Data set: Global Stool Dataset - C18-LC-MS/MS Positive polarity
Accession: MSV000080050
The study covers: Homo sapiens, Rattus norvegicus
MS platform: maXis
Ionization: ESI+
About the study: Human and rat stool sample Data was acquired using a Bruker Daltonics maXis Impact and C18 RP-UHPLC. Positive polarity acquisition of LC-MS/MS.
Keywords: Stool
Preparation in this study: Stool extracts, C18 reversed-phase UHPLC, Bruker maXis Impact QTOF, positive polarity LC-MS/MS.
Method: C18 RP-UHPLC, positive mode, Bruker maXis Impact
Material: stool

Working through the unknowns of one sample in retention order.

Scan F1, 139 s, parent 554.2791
# >50%
316.1761 [C15H26NO6+]
# 15-50%
166.1223 [C10H16NO+], 262.1413 [C13H21NNaO3+], 317.1786, 536.2684 [C23H39N5NaO8+ (loss of H2O)]
# 4-15%
143.0721, 250.1432 [C14H20NO3+], 266.1122 [C12H16N3O4+], 298.1655, 554.2808 [C23H41N5NaO9+ (precursor)]
-> Best ion formula, uncertain: C23H41N5NaO9+. Another ion of the same compound would help confirm this.

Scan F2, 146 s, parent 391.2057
# >50%
230.1381 [C11H20NO4+ (loss of C6H11NO4)], 355.1854 [C17H27N2O6+ (loss of 2 H2O)]
# 15-50%
116.0688, 164.1066 [C10H14NO+], 170.0808 [C8H12NO3+], 212.1280 [C11H18NO3+ (loss of C6H13NO5)], 242.1002, 307.1660 [C16H23N2O4+ (loss of CH8O4)]
# 4-15%
110.0708, 165.0573 [C12H7N+•]
-> Ion C17H31N2O8+, likely [M+H]+ of C17H30N2O8; structure open. Likely class: Carboxylic acids and derivatives.
Ranked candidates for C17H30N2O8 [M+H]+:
  CC(C)CC(NCC(=O)C(O)C(O)C(O)CO)C(=O)N1CCCC1C(=O)O (in silico) 0.17
  CCC(C)C(NCC(=O)C(O)C(O)C(O)CO)C(=O)N1CCCC1C(=O)O (in silico) 0.03
  not listed 0.80

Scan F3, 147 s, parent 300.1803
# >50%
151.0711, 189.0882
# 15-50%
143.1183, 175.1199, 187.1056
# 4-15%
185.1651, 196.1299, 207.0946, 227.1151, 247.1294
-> Composition C15H26NO5+; not identified further. Another ion of the same compound would help confirm this. Much of the strong signal is not assigned to this ion.

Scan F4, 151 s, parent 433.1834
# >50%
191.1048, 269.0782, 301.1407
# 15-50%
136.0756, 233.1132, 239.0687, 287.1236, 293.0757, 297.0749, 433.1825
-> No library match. Formula: undetermined. Mass differences fit C5H8O4 to 301.1407. Fragments with one fitting formula: 136.0756 C8H10NO+.

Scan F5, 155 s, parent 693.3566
# >50%
350.1819
# 15-50%
156.0773, 227.1004, 253.1276, 351.1837, 693.3541 [C31H49N8O10+ (precursor)]
# 4-15%
126.0551 [C6H8NO2+], 235.1201, 245.1136, 344.1823
-> Ion C31H49N8O10+, likely [M+H]+ of C31H48N8O10; structure open.
Ranked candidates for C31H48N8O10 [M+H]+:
  CC(=O)NC(C(=O)NC(C(=O)NC(C(=O)N1CCCC1C(=O)N1CCCC1C(=O)NC(Cc1cnc[nH]1)C(=O)O)C(C)C)C(C)O)C(C)O (in silico) 0.19
  not listed 0.81

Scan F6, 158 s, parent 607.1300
# >50%
255.0649 [C15H11O4+]
# 15-50%
256.0668, 431.0960 [C21H19O10+ (loss of C6H8O6)]
# 4-15%
191.1071 [C12H15O2+], 195.0360, 243.1337, 246.1025, 287.1593, 288.1706, 301.1343
-> Best ion formula, uncertain: C27H27O16+.
Ranked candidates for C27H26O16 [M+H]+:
  Daidzein diglucuronide, O=C(O)C1OC(Oc2ccc(-c3coc4cc(OC5OC(C(=O)O)C(O)C(O)C5O)ccc4c3=O)cc2)C(O)C(O)C1O 0.16
  not listed 0.84

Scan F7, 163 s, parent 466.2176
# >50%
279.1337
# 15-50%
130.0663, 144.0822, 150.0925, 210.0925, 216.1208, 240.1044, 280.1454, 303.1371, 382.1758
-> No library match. Formula: undetermined.

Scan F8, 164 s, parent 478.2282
# >50%
196.1321 [C11H18NO2+]
# 15-50%
154.1210, 166.1222 [C10H16NO+], 220.1327 [C13H18NO2+], 280.1510, 316.1734 [C15H26NO6+ (loss of C6H10O5)]
# 4-15%
167.1234, 197.1383, 250.1435 [C14H20NO3+], 298.1633 [C15H24NO5+ (loss of C6H12O6)]
-> Best ion formula, uncertain: C21H36NO11+.
Ranked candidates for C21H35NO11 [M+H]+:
  O=C1CC2(CCCCC2)CN1CC1(O)OC(CO)C(OC2OC(CO)C(O)C(O)C2O)C1O 0.16
  O=C1CC2(CCCCC2)CN1CC1(O)OCC(O)C(OC2OC(CO)C(O)C(O)C2O)C1O 0.10
  O=C1CC2(CCCCC2)CN1C1OC(CO)C(OC2OC(CO)C(O)C(O)C2O)C(O)C1O 0.07
  not listed 0.67

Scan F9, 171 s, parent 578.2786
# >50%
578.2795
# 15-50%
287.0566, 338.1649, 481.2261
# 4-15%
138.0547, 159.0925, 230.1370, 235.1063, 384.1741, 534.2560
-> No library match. Formula: undetermined. Fragments with one fitting formula: 138.0547 C7H8NO2+.

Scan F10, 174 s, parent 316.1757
# >50%
154.1221 [C9H16NO+ (loss of C6H10O5)], 166.1221 [C10H16NO+ (loss of C5H10O5)], 196.1329 [C11H18NO2+ (loss of C4H8O4)], 220.1325 [C13H18NO2+ (loss of C2H8O4)]
# 15-50%
262.1427 [C15H20NO3+ (loss of 3 H2O)]
# 4-15%
138.1271 [C9H16N+ (loss of C6H10O6)], 192.1378 [C12H18NO+ (loss of C3H8O5)], 197.1349, 261.1571, 280.1541 [C15H22NO4+ (loss of 2 H2O)]
-> Ion C15H26NO6+, likely [M+H]+ of C15H25NO6; structure open.

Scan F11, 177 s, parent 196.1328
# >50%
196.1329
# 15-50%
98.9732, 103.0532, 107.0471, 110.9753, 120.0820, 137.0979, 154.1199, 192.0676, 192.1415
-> Composition C11H18NO2+; not identified further. Much of the strong signal is not assigned to this ion.

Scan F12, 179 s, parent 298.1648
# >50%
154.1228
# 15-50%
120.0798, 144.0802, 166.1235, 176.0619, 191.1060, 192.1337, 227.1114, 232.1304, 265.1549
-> Best ion formula, uncertain: C15H24NO5+.

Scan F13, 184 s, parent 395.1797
# >50%
234.1114 [C13H16NO3+ (loss of C6H11NO4)]
# 15-50%
120.0798 [C8H10N+], 130.0631, 144.0796 [C10H10N+], 198.0897, 216.1022 [C13H14NO2+ (loss of C6H13NO5)], 235.1119, 252.1251 [C16H16N2O+•], 341.1497 [C19H21N2O4+ (loss of 3 H2O)], 359.1578 [C19H23N2O5+ (loss of 2 H2O)]
-> Ion C19H27N2O7+, likely [M+H]+ of C19H26N2O7; structure open. Likely class: Carboxylic acids and derivatives. This scan alone may not settle the call.

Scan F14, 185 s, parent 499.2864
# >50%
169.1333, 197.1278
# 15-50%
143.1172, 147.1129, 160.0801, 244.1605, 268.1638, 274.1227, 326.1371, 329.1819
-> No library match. Formula: undetermined. Fragments with one fitting formula: 169.1333 C9H17N2O+.

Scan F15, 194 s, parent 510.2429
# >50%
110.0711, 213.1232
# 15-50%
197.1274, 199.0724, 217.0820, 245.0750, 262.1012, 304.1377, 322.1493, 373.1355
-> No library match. Formula: undetermined.

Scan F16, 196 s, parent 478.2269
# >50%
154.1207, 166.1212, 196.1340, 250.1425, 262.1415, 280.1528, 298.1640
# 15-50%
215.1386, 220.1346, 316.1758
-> Best ion formula, uncertain: C21H36NO11+. This scan alone may not settle the call.

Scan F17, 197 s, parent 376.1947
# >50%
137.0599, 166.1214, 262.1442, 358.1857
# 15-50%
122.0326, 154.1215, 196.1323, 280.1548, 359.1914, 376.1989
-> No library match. Formula: undetermined. Mass differences fit C6H12O6 to 196.1323. Fragments with one fitting formula: 137.0599 C8H9O2+.

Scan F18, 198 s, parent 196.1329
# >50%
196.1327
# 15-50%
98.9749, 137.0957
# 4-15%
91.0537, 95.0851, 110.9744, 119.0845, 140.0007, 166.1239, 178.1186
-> Composition C11H18NO2+; not identified further.

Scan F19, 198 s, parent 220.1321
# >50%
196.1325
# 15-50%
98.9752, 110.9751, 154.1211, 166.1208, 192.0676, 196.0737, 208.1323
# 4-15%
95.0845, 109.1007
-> Best ion formula, uncertain: C13H18NO2+. This scan alone may not settle the call.

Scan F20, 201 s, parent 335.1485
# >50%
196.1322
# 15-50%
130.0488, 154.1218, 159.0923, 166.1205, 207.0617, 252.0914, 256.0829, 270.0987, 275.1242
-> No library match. Formula: undetermined. Fragments with one fitting formula: 130.0488 C5H8NO3+.

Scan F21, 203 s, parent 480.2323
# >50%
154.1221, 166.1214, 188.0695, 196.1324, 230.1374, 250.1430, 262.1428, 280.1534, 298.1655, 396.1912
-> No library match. Tentative formulas, best first: C23H34N3O8+, score 0.24.

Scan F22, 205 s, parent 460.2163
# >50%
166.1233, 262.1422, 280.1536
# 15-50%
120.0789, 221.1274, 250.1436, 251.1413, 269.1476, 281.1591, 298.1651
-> Best ion formula, uncertain: C21H34NO10+.

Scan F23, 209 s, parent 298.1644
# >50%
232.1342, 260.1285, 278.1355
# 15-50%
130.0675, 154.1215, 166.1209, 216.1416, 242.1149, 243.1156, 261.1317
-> Best ion formula, uncertain: C15H24NO5+. Possibly formed in the source.

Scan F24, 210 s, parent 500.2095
# >50%
500.2094 [C21H35NNaO11+ (precursor)]
# 15-50%
338.1578
# 4-15%
161.1331, 207.1386 [C13H19O2+], 248.1245 [C12H19NNaO3+], 264.0869 [C13H14NO5+], 275.0721, 309.1830
# <4%
147.0770 [C8H12NaO+], 347.0953
-> Ion C21H35NNaO11+, likely [M+Na]+ of C21H35NO11; structure open. Likely class: Organooxygen compounds. Another ion of the same compound would help confirm this.

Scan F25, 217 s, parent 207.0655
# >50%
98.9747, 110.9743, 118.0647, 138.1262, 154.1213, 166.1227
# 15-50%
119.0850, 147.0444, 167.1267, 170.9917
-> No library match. Formula: undetermined. Mass differences fit C2H4O2 to 147.0444. Fragments with one fitting formula: 119.0850 C9H11+.

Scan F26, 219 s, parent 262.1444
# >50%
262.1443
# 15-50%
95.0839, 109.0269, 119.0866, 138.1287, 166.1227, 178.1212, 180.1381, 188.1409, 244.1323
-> Best ion formula, uncertain: C15H20NO3+. Another ion of the same compound would help confirm this.

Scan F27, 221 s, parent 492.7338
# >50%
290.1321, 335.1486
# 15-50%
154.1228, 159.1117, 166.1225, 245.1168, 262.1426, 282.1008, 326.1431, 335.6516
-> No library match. Formula: undetermined. Fragments with one fitting formula: 166.1225 C10H16NO+, 154.1228 C9H16NO+.

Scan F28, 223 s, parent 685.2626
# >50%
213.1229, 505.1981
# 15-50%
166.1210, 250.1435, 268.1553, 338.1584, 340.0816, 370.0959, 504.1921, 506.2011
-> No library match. Formula: undetermined. Mass differences fit C6H12O6 to 505.1981.

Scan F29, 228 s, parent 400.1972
# >50%
154.1233, 166.1235, 234.1470, 250.1427 [C14H20NO3+ (loss of C6H6N4O)], 282.0992
# 15-50%
208.1331 [C12H18NO2+ (loss of C8H8N4O2)], 232.1313 [C12H16N4O+•], 264.0916, 283.1025, 300.1168
-> Best ion formula, uncertain: C20H26N5O4+. This scan alone may not settle the call.

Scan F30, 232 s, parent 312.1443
# >50%
166.1223 [C10H16NO+ (loss of C5H6O5)]
# 15-50%
154.1221 [C9H16NO+ (loss of C6H6O5)], 262.1433
# 4-15%
97.0267, 120.0806 [C8H10N+ (loss of C7H12O6)], 138.1250, 167.1268, 250.1434 [C14H20NO3+ (loss of CH2O3)], 280.1544, 294.1328 [C15H20NO5+ (loss of H2O)]
-> Best ion formula, uncertain: C15H22NO6+.

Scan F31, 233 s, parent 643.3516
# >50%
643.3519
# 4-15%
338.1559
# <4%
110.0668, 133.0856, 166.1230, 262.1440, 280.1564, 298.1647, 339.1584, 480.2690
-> Best ion formula, uncertain: C27H56NaO15+. Another ion of the same compound would help confirm this.

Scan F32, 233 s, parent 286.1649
# >50%
154.1214 [C9H16NO+ (loss of C5H8O4)], 166.1228 [C10H16NO+ (loss of C4H8O4)], 196.1339, 250.1416
# 15-50%
138.1269 [C9H16N+ (loss of C5H8O5)], 167.1298, 192.1369 [C12H18NO+ (loss of C2H6O4)], 197.1351, 208.1290, 220.1335 [C13H18NO2+ (loss of CH6O3)]
-> Ion C14H24NO5+, likely [M+H]+ of C14H23NO5; structure open.
Ranked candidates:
  O=C1CC2(CCCCC2)CN1C1OC(CO)C(O)C1O as [M+H]+ (in silico) 0.12
  CC(C)CC1CC(=O)N(CC2(O)OCC(O)C(O)C2O)C1 as [M+H-H2O]+ 0.03
  not listed 0.85

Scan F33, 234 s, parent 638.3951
# >50%
177.1111 [C8H17O4+], 338.1555
# 15-50%
133.0854 [C6H13O3+], 166.1226 [C10H16NO+], 280.1586, 298.1625 [C15H24NO5+], 325.1727, 340.1584, 621.3784
# 4-15%
322.1652 [C17H24NO5+]
-> Ion C27H60NO15+, likely [M+NH4]+ of C27H56O15; structure open. This scan alone may not settle the call.
Ranked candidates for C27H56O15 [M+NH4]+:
  OCCOCCOCCOCCOCCOCCOCC(O)COCCOCCOCCOCCOCCOCCO (in silico) 0.12
  not listed 0.88

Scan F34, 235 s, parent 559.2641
# >50%
383.2332 [C23H31N2O3+ (loss of C6H8O6)]
# 15-50%
151.0745 [C9H11O2+], 234.1483 [C14H20NO2+], 384.2352, 410.1794 [C20H28NO8+ (loss of C9H11NO)], 559.2654 [C29H39N2O9+ (precursor)]
# 4-15%
233.1672, 235.1516, 338.1526, 411.1825
-> Ion C29H39N2O9+, likely [M+H]+ of C29H38N2O9; structure open.
Ranked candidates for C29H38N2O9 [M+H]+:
  CCC(=O)N(c1ccccc1)C1CCN(CCc2ccc(OC)cc2OC2OC(C(=O)O)C(O)C(O)C2O)CC1 (in silico) 0.13
  CCC(=O)N(c1ccccc1)C1CCN(CCc2ccc(OC3OC(C(=O)O)C(O)C(O)C3O)c(OC)c2)CC1 (in silico) 0.03
  not listed 0.84
